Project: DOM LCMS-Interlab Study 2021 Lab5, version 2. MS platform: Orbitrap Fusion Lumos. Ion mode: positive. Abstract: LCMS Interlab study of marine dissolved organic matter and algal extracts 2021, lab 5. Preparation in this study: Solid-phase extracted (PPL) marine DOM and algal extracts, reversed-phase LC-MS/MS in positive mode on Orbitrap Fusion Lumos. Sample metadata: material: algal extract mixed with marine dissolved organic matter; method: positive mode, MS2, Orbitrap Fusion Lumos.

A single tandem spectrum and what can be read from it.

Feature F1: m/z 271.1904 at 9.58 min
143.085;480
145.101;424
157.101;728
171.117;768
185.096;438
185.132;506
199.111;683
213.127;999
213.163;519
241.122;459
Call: Composition C15H27O4+; not identified further. This scan alone may not settle the call.
